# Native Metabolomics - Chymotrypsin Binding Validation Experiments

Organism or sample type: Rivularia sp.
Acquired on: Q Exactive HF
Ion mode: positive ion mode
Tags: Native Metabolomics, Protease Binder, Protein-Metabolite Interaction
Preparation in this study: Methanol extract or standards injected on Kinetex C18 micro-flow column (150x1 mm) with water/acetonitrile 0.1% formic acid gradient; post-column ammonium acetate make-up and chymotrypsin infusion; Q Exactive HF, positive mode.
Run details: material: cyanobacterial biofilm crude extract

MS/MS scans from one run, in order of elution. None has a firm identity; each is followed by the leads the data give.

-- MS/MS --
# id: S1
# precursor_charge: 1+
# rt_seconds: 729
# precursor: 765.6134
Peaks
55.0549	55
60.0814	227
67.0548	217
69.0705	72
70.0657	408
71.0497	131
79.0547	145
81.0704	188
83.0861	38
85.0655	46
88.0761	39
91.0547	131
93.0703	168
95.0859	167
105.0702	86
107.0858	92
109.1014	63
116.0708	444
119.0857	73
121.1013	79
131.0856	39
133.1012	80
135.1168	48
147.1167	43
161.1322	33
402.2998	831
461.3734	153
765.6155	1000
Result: By mass alone: 135.1168 C10H15+, 133.1012 C10H13+, 121.1013 C9H13+, 119.0857 C9H11+, 116.0708 C5H10NO2+, 109.1014 C8H13+, 107.0858 C8H11+, 105.0702 C8H9+, 95.0859 C7H11+, 93.0703 C7H9+, 91.0547 C7H7+, 81.0704 C6H9+, 79.0547 C6H7+, 71.0497 C4H7O+, 70.0657 C4H8N+, 69.0705 C5H9+, 67.0548 C5H7+.

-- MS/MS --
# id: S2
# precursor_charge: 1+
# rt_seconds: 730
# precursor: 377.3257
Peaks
55.0550	22
57.0705	789 C4H9+
69.0705	66 C5H9+
71.0861	783 C5H11+
73.0290	49 C3H5O2+
81.0703	35
83.0861	25
85.1017	484 C6H13+
87.0446	38
89.0602	1000
93.0702	24
95.0859	37
97.1016	22
99.1172	49 C7H15+
105.0007	84
105.0701	30
107.0706	56 C4H11O3+
107.0853	21
109.1013	24
111.1172	25
113.1328	26
119.0164	120
119.0855	39
133.0860	301
151.0966	44 C6H15O4+
161.1326	37
177.1120	36
195.1225	112 C8H19O5+
Result: [M+H]+ of C21H44O5; a weak lead is 2-[2-[2-(2-tridecoxyethoxy)ethoxy]ethoxy]ethanol, CCCCCCCCCCCCCOCCOCCOCCOCCO or something close to it. Class: Organooxygen compounds.
Candidates for C21H44O5 [M+H]+, with the chance of each: 2-[2-[2-(2-tridecoxyethoxy)ethoxy]ethoxy]ethanol, CCCCCCCCCCCCCOCCOCCOCCOCCO: 0.57; none of these: 0.43

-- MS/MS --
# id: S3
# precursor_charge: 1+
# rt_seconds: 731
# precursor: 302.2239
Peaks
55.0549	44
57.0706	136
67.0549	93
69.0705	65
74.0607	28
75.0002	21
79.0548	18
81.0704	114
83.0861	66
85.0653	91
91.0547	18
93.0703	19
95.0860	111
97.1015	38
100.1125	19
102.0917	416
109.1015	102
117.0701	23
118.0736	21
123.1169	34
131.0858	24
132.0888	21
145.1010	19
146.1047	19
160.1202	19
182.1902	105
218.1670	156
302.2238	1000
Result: By mass alone: 131.0858 C10H11+, 123.1169 C9H15+, 117.0701 C9H9+, 109.1015 C8H13+, 102.0917 C5H12NO+, 97.1015 C7H13+, 95.0860 C7H11+, 85.0653 C5H9O+, 83.0861 C6H11+, 81.0704 C6H9+, 74.0607 C3H8NO+, 69.0705 C5H9+, 67.0549 C5H7+.

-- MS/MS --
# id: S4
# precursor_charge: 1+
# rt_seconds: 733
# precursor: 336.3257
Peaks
55.0549	379 C4H7+
57.0705	567 C4H9+
67.0548	533 C5H7+
69.0705	814 C5H9+
71.0861	391 C5H11+
81.0704	929 C6H9+
83.0860	735 C6H11+
85.1016	230 C6H13+
89.0602	637
93.0703	220 C7H9+
95.0859	1000 C7H11+
97.1015	591 C7H13+
100.0760	170 C5H10NO+
107.0858	200 C8H11+
109.1015	570 C8H13+
111.1170	194 C8H15+
114.0915	147 C6H12NO+
115.0393	142
119.0857	156 C9H11+
121.1013	274 C9H13+
123.1169	281 C9H15+
133.1013	196 C10H13+
135.1167	199 C10H15+
147.1168	173 C11H15+
151.0965	180
301.2888	205 C22H37+ (H2O + NH3 lost)
319.2994	360 C22H39O+ (NH3 lost)
336.3253	231 C22H42NO+ precursor
Result: A weak lead: FA 22:2 amide, C22H41NO, [M+H]+.

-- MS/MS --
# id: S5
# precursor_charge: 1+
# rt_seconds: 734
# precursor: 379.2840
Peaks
57.0706	242 C4H9+
67.0549	529 C5H7+
69.0705	253 C5H9+
79.0548	348 C6H7+
81.0704	648 C6H9+
91.0547	447 C7H7+
93.0703	549 C7H9+
95.0860	548 C7H11+
105.0702	508 C8H9+
107.0858	389 C8H11+
109.1015	243 C8H13+
119.0857	735 C9H11+
121.1013	604 C9H13+
131.0856	396 C10H11+
133.1013	703 C10H13+
145.1013	285 C11H13+
147.1169	372 C11H15+
157.1012	287 C12H13+
161.1324	346 C12H17+
171.1168	465 C13H15+
175.1481	385 C13H19+
185.1325	458 C14H17+
189.1637	362 C14H21+
203.1793	635 C15H23+
245.2263	279 C18H29+
269.2262	701 C20H29+
287.2367	1000 C20H31O+ (C3H8O3 lost)
379.2841	249 C23H39O4+ precursor
Result: C23H39O4+; most likely C23H38O4 as [M+H]+. No structure assigned. Class: Glycerolipids.

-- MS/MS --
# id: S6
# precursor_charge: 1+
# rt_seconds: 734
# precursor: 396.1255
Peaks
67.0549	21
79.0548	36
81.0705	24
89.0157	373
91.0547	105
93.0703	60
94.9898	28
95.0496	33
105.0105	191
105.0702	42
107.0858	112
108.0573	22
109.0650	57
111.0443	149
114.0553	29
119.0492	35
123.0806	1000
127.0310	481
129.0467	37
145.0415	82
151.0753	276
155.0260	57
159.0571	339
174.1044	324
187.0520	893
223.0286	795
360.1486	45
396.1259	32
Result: By mass alone: 123.0806 C8H11O+, 111.0443 C6H7O2+, 109.0650 C7H9O+, 107.0858 C8H11+, 93.0703 C7H9+, 91.0547 C7H7+.

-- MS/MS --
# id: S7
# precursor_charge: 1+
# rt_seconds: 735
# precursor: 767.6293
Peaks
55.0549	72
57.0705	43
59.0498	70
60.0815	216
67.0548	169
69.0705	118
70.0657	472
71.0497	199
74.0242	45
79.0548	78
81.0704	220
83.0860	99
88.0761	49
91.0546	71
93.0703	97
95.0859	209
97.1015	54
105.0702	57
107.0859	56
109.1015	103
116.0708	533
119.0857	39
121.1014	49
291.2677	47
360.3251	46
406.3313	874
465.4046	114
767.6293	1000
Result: By mass alone: 121.1014 C9H13+, 116.0708 C5H10NO2+, 109.1015 C8H13+, 107.0859 C8H11+, 105.0702 C8H9+, 97.1015 C7H13+, 95.0859 C7H11+, 93.0703 C7H9+, 91.0546 C7H7+, 88.0761 C4H10NO+, 83.0860 C6H11+, 81.0704 C6H9+, 79.0548 C6H7+, 74.0242 C2H4NO2+, 71.0497 C4H7O+, 70.0657 C4H8N+, 69.0705 C5H9+, 67.0548 C5H7+.

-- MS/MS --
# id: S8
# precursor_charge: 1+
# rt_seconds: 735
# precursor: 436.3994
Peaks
57.0705	80 C4H9+
67.0548	35
69.0704	41 C5H9+
74.0970	889
81.0704	48 C6H9+
93.0704	48 C7H9+
95.0859	43 C7H11+
105.0702	18
107.0858	44 C8H11+
109.1015	32
119.0855	20
121.1013	101 C9H13+
123.0806	83 C8H11O+
131.0856	82 C10H11+
148.1120	184
149.0961	389 C10H13O+
150.1277	43 C10H16N+
151.1117	32
166.1226	1000 C10H16NO+
167.1066	72 C10H15O2+
180.1382	192 C11H18NO+
189.1637	20
224.2006	30
236.2007	27
354.2790	19
360.1696	24
372.2895	177
404.3158	146
Result: Best ion formula, uncertain: C24H54NO5+. This spectrum alone may not be enough to confirm it.

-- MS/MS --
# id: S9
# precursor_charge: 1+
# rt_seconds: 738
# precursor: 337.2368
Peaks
57.0706	35
67.0549	46 C5H7+
69.0705	59 C5H9+
81.0704	107 C6H9+
83.0861	33
93.0704	38
95.0860	74 C7H11+
107.0859	31
109.0651	36
109.1014	41 C8H13+
111.0443	136 C6H7O2+
116.0530	50
121.1012	37
125.0598	30
133.1013	46 C10H13+
135.1170	49 C10H15+
137.0597	1000 C8H9O2+
147.1167	56 C11H15+
149.0960	36
161.0961	57 C11H13O+
163.1116	28
175.1119	47 C12H15O+
203.1794	67 C15H23+
213.1638	30
231.1743	111 C16H23O+
249.1849	97 C16H25O2+ (C4H8O2 lost)
277.1797	313 C17H25O3+ (C3H8O lost)
295.1904	40
Result: C20H33O4+; most likely C20H32O4 as [M+H]+. No structure assigned.

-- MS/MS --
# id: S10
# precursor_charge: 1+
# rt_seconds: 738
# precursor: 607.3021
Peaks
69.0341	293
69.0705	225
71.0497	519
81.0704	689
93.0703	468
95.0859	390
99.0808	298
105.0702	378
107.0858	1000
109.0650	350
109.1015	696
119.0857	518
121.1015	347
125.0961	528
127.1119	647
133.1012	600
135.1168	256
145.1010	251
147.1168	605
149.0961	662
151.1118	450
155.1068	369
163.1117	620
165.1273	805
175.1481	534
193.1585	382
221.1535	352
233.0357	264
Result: Formula candidates: C32H48O9P+ (96% of fragment height). By mass alone: 165.1273 C11H17O+, 163.1117 C11H15O+, 155.1068 C9H15O2+, 151.1118 C10H15O+, 149.0961 C10H13O+, 147.1168 C11H15+, 135.1168 C10H15+, 133.1012 C10H13+, 127.1119 C8H15O+, 125.0961 C8H13O+, 121.1015 C9H13+, 119.0857 C9H11+, 109.1015 C8H13+, 109.0650 C7H9O+, 107.0858 C8H11+, 105.0702 C8H9+, 99.0808 C6H11O+, 95.0859 C7H11+, 93.0703 C7H9+, 81.0704 C6H9+, 71.0497 C4H7O+, 69.0705 C5H9+, 69.0341 C4H5O+.

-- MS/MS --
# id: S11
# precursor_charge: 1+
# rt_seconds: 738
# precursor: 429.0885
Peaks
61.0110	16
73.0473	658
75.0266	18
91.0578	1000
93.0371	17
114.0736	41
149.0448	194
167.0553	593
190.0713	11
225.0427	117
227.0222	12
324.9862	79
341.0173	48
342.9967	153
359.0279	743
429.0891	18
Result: Reads as siloxane background ion.

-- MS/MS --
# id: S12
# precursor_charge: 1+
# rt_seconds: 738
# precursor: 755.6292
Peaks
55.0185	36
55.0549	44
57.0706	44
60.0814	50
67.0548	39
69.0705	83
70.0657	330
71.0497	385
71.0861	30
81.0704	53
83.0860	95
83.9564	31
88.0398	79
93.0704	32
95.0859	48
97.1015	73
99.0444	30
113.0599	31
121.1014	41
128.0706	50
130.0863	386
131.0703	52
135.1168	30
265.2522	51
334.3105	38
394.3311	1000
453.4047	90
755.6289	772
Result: By mass alone: 131.0703 C6H11O3+, 130.0863 C6H12NO2+, 128.0706 C6H10NO2+, 97.1015 C7H13+, 88.0398 C3H6NO2+, 83.0860 C6H11+, 81.0704 C6H9+, 71.0497 C4H7O+, 70.0657 C4H8N+, 69.0705 C5H9+.

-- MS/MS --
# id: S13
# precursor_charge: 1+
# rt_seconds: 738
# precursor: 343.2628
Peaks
67.0548	307 C5H7+
73.0474	434
79.0547	251 C6H7+
81.0704	404 C6H9+
91.0575	444
93.0703	357 C7H9+
95.0859	344 C7H11+
105.0702	329 C8H9+
107.0858	259 C8H11+
117.0700	845 C9H9+
119.0857	377 C9H11+
121.1013	286 C9H13+
129.0700	237 C10H9+
131.0856	819 C10H11+
133.1012	454 C10H13+
145.1011	680 C11H13+
147.1167	239 C11H15+
157.1012	249 C12H13+
159.1168	674 C12H15+
171.1167	315 C13H15+
173.1325	521 C13H17+
185.1324	291 C14H17+
187.1479	258 C14H19+
199.1478	266 C15H19+
265.1948	262 C20H25+ (C3H10O2 lost)
283.2054	426 C20H27O+ (C3H8O lost)
301.2159	1000
343.2639	525 C23H35O2+ precursor
Result: The ion is C23H35O2+.

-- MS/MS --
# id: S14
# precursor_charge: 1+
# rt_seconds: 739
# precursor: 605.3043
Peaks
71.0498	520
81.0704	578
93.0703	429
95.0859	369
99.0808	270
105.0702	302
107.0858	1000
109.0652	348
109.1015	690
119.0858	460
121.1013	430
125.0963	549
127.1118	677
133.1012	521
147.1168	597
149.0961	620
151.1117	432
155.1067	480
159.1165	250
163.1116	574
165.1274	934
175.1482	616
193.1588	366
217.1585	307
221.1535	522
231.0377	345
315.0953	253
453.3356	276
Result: Formula candidates: C43H41O3+ (95% of fragment height). By mass alone: 165.1274 C11H17O+, 155.1067 C9H15O2+, 151.1117 C10H15O+, 149.0961 C10H13O+, 147.1168 C11H15+, 133.1012 C10H13+, 127.1118 C8H15O+, 125.0963 C8H13O+, 121.1013 C9H13+, 119.0858 C9H11+, 109.1015 C8H13+, 109.0652 C7H9O+, 107.0858 C8H11+, 105.0702 C8H9+, 99.0808 C6H11O+, 95.0859 C7H11+, 93.0703 C7H9+, 81.0704 C6H9+, 71.0498 C4H7O+.

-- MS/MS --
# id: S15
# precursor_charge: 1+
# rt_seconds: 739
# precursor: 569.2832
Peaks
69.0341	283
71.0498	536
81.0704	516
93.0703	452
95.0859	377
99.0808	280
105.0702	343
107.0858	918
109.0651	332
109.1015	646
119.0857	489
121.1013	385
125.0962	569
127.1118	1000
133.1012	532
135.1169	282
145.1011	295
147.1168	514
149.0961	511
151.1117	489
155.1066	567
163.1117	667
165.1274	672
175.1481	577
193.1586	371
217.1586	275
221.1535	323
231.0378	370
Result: Formula candidates: C29H42N2NaO8+ (100% of fragment height). By mass alone: 165.1274 C11H17O+, 163.1117 C11H15O+, 155.1066 C9H15O2+, 151.1117 C10H15O+, 149.0961 C10H13O+, 147.1168 C11H15+, 145.1011 C11H13+, 135.1169 C10H15+, 133.1012 C10H13+, 127.1118 C8H15O+, 125.0962 C8H13O+, 121.1013 C9H13+, 119.0857 C9H11+, 109.1015 C8H13+, 109.0651 C7H9O+, 107.0858 C8H11+, 105.0702 C8H9+, 99.0808 C6H11O+, 95.0859 C7H11+, 93.0703 C7H9+, 81.0704 C6H9+, 71.0498 C4H7O+, 69.0341 C4H5O+.

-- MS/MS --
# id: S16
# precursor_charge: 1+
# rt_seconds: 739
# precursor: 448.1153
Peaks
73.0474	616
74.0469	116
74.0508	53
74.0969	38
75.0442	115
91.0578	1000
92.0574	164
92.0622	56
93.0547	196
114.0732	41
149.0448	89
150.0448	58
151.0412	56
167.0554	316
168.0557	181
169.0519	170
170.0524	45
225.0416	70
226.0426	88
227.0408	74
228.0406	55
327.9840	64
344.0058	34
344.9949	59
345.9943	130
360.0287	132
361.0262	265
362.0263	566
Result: By mass alone: 168.0557 C10H6N3+, 149.0448 C5H9O5+, 93.0547 C3H9O3+, 75.0442 C3H7O2+.

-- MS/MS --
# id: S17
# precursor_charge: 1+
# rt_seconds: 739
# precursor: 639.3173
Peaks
71.0330	35
433.1912	47 C29H25N2O2+
434.2101	26
435.2622	23
447.2168	113 C28H31O5+
460.2249	135 C27H30N3O4+
461.2306	88
462.2407	36
473.2289	37
474.2419	27
477.2740	21
489.2678	160 C34H35NO2+•
495.2828	21
506.2307	97 C28H32N3O6+
507.2769	86 C32H35N4O2+
517.2611	55
523.2709	69 C32H35N4O3+
524.2770	55 C29H38N3O6+
525.2874	27
533.2546	619 C33H33N4O3+
534.2613	50 C30H36N3O6+
535.2702	779 C33H35N4O3+
551.2652	424 C33H35N4O4+ (C4H8O2 lost)
552.2354	24
561.2499	175 C34H33N4O4+ (C3H10O2 lost)
579.2599	80 C34H35N4O5+ (C3H8O lost)
597.2705	1000 C34H37N4O6+ (C3H6 lost)
639.3171	966 C37H43N4O6+ precursor
Result: C37H43N4O6+; most likely C37H42N4O6 as [M+H]+. No structure assigned. Class: Tetrapyrroles and derivatives.

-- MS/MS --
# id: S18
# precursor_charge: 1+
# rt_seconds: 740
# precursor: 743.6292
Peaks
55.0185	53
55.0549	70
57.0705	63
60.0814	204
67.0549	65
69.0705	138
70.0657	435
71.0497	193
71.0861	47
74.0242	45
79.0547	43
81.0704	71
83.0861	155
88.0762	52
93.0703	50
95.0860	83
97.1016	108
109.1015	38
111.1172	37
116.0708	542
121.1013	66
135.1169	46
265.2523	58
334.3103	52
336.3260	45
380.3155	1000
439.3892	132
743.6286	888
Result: By mass alone: 121.1013 C9H13+, 116.0708 C5H10NO2+, 97.1016 C7H13+, 95.0860 C7H11+, 93.0703 C7H9+, 88.0762 C4H10NO+, 83.0861 C6H11+, 81.0704 C6H9+, 71.0497 C4H7O+, 70.0657 C4H8N+, 69.0705 C5H9+, 67.0549 C5H7+.

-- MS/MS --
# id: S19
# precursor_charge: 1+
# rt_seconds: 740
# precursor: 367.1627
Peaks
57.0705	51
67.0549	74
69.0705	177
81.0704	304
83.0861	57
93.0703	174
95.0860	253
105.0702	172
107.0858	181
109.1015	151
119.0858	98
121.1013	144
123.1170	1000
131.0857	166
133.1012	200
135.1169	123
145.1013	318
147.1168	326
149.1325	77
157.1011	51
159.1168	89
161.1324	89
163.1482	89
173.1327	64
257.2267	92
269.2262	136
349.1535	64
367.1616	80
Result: Formula candidates: C20H32BrO+ (96% of fragment height). By mass alone: 173.1327 C13H17+, 163.1482 C12H19+, 161.1324 C12H17+, 159.1168 C12H15+, 157.1011 C12H13+, 149.1325 C11H17+, 147.1168 C11H15+, 145.1013 C11H13+, 135.1169 C10H15+, 133.1012 C10H13+, 131.0857 C10H11+, 123.1170 C9H15+, 121.1013 C9H13+, 119.0858 C9H11+, 109.1015 C8H13+, 107.0858 C8H11+, 105.0702 C8H9+, 95.0860 C7H11+, 93.0703 C7H9+, 83.0861 C6H11+, 81.0704 C6H9+, 69.0705 C5H9+.
